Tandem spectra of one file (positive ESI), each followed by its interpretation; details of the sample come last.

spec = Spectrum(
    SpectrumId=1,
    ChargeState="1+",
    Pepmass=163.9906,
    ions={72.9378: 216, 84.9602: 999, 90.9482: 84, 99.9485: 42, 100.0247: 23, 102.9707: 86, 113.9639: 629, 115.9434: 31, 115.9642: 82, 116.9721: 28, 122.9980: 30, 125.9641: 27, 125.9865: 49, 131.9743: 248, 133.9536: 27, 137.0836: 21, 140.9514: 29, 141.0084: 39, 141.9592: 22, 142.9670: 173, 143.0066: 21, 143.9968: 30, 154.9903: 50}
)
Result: Likely inorganic or metal-containing ion. tR 13.6 min.

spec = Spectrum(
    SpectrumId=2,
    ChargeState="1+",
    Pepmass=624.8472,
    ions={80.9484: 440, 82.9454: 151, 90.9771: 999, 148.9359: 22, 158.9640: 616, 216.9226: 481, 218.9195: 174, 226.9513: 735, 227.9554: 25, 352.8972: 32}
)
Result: Likely inorganic or metal-containing ion. tR 13.6 min.

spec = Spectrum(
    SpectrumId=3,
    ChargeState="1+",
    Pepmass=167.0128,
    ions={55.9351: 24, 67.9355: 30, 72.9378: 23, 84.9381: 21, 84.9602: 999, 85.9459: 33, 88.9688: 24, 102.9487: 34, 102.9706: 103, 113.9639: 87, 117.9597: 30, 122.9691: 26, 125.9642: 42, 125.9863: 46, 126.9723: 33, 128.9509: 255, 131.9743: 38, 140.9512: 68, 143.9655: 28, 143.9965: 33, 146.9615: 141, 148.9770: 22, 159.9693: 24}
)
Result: Likely inorganic or metal-containing ion. tR 13.6 min.

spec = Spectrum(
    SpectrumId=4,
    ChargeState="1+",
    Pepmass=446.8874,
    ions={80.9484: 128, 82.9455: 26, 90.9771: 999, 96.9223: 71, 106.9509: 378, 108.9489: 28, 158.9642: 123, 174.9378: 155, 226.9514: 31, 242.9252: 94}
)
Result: Likely inorganic or metal-containing ion. tR 13.6 min.

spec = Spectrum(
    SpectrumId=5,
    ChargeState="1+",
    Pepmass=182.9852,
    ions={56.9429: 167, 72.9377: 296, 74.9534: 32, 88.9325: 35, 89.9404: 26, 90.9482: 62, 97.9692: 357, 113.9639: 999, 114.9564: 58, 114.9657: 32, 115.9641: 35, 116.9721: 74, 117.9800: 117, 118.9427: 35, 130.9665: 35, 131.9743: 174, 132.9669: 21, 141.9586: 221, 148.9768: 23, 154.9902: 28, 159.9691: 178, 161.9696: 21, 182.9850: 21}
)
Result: Likely inorganic or metal-containing ion. tR 13.6 min.

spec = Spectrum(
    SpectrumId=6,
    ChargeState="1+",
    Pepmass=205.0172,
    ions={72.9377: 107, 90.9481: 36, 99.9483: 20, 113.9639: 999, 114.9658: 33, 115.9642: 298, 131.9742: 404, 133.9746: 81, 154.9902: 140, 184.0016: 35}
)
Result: Likely inorganic or metal-containing ion. tR 13.6 min.

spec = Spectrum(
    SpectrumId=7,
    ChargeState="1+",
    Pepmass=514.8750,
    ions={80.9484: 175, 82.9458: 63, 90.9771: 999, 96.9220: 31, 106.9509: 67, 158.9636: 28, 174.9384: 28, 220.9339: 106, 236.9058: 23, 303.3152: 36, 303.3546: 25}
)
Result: Likely inorganic or metal-containing ion. tR 13.6 min.

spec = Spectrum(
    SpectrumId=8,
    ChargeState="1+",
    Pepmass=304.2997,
    ions={57.0706: (77, "C4H9+"), 58.0658: (26, "C3H8N+"), 62.9823: 18, 64.9781: 34, 71.0861: (34, "C5H11+"), 73.0289: 22, 80.0500: (463, "C5H6N+"), 81.0533: 25, 85.1015: 18, 90.9772: 151, 91.0548: (63, "C7H7+"), 129.9878: 15, 212.2371: (22, "C14H30N+ (loss of C7H8)"), 216.8038: 83, 304.2997: (999, "precursor")}
)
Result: Tentatively Benzododecinium, CCCCCCCCCCCC[N+](C)(C)Cc1ccccc1 or a related isomer (C21H38N, [M]+). tR 13.6 min.
Structure candidates for C21H38N [M]+, most likely first: 0.25 Benzododecinium, CCCCCCCCCCCC[N+](C)(C)Cc1ccccc1 | 0.10 Cetylpyridinium, CCCCCCCCCCCCCCCC[n+]1ccccc1 | 0.65 not listed

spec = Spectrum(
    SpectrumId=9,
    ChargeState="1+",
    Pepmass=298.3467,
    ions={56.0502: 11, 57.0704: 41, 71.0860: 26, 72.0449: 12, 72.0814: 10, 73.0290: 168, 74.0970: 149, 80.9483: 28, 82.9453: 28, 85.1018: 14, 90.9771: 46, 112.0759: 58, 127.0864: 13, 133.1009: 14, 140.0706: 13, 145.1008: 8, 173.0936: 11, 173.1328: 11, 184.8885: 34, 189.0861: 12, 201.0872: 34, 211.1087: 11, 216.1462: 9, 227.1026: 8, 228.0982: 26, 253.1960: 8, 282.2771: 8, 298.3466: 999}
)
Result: Ion formula probably C20H44N+. tR 13.6 min.

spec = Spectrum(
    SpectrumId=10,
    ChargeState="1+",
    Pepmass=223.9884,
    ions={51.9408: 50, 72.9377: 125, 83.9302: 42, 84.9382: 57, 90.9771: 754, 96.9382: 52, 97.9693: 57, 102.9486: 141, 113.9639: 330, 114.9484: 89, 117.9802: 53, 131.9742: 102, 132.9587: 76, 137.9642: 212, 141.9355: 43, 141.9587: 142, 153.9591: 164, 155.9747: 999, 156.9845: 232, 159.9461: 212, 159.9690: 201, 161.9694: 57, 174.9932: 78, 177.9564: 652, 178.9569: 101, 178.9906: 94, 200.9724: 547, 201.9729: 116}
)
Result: Likely inorganic or metal-containing ion. tR 13.6 min.

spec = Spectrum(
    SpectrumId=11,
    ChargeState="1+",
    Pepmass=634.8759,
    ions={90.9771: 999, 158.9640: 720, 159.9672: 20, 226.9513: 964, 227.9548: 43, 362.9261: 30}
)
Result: Likely inorganic or metal-containing ion. tR 13.6 min.

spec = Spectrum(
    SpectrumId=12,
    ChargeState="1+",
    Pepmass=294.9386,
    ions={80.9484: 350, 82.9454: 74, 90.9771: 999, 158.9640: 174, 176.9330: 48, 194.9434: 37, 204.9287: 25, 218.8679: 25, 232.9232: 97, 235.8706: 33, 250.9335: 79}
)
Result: Likely inorganic or metal-containing ion. tR 13.6 min.

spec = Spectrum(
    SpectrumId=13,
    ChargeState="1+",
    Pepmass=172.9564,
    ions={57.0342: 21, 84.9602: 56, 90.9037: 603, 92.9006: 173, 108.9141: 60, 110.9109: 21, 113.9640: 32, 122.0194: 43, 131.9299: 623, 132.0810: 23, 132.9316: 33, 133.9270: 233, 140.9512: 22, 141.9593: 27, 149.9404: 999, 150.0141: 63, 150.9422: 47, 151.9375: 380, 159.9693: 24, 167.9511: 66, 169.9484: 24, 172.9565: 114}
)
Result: Likely inorganic or metal-containing ion. tR 13.6 min.

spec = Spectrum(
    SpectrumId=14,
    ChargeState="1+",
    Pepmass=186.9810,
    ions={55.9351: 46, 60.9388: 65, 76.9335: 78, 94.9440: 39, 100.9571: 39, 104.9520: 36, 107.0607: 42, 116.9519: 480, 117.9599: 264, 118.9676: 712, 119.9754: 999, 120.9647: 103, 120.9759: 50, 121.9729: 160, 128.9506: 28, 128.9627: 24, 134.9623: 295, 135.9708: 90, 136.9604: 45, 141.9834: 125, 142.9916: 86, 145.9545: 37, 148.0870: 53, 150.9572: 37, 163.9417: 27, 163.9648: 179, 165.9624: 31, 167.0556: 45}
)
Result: Likely inorganic or metal-containing ion. tR 13.6 min.

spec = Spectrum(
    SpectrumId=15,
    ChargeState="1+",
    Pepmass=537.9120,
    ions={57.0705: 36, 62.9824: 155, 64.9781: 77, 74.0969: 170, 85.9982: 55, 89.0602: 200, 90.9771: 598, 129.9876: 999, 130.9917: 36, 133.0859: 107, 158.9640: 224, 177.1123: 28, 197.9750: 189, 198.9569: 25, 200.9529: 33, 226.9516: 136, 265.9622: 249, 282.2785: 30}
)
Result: Likely inorganic or metal-containing ion. tR 13.6 min.

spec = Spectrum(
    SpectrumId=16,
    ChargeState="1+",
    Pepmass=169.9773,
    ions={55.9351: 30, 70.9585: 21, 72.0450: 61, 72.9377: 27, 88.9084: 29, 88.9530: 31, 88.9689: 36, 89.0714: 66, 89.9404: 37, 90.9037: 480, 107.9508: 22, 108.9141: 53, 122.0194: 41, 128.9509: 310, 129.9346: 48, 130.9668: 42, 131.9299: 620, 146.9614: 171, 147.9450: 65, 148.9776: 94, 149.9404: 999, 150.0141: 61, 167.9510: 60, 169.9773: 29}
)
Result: Likely inorganic or metal-containing ion. tR 13.6 min.

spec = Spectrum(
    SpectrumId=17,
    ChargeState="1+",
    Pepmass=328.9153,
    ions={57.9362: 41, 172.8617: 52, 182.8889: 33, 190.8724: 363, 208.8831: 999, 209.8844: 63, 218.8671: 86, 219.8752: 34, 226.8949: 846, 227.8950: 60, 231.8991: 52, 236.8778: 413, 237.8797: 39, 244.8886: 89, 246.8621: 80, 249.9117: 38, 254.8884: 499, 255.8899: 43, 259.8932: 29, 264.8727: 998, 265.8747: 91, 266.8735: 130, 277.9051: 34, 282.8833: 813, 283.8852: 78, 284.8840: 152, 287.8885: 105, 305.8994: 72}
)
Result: Likely inorganic or metal-containing ion. tR 13.6 min.

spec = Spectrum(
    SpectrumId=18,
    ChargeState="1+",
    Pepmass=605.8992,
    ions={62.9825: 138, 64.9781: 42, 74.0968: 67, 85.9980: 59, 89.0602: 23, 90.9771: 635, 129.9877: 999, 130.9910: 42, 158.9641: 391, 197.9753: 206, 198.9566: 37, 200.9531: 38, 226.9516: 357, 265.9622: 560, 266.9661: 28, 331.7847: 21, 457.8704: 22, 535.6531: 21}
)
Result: Likely inorganic or metal-containing ion. tR 13.5 min.

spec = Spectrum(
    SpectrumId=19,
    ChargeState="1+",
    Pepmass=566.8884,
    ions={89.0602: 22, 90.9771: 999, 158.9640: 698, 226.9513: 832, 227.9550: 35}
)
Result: Likely inorganic or metal-containing ion. tR 13.6 min.

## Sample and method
Source given for the study: environmental samples
Instrument: Q Exactive HF
Preparation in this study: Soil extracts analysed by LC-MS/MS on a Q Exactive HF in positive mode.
Material: forest soil
Setting: forest
Method: positive mode LC-MS/MS, Q Exactive HF
Study: Tuebingen Forest Soil Meta-Metabolome
Tags: Soil, Meta-Metabolome
MassIVE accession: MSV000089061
